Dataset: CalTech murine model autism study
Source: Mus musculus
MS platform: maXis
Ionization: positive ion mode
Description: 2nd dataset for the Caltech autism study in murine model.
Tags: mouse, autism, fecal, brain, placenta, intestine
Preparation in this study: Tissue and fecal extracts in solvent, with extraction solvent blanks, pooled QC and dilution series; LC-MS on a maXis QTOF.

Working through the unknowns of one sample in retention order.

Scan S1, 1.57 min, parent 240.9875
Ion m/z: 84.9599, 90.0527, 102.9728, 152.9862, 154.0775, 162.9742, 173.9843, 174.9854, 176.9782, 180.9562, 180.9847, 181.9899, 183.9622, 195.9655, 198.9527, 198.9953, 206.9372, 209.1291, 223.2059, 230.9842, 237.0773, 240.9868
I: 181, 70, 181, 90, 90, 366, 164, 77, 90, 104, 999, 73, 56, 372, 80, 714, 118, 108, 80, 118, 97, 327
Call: Likely inorganic or metal-containing ion. (p = 0.80)

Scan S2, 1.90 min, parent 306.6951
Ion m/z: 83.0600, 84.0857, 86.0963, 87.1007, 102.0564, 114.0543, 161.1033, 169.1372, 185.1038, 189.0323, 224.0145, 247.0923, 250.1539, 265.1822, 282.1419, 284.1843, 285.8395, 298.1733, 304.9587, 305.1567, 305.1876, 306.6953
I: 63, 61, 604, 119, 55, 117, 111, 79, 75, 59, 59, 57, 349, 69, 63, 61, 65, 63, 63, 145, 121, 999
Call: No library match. Formula: undetermined. By mass alone: 86.0963 C5H12N+, 83.0600 C4H7N2+. Possible markers: 86.0963 (leucine or isoleucine immonium).

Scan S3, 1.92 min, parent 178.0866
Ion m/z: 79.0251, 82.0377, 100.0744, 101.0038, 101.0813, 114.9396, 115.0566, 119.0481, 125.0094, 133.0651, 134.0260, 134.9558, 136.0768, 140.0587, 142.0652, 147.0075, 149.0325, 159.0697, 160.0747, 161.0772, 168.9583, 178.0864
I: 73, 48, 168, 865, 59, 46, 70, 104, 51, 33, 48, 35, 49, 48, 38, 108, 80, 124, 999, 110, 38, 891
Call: Likely formula C10H11NO2 ([M+H]+, ion C10H12NO2+).
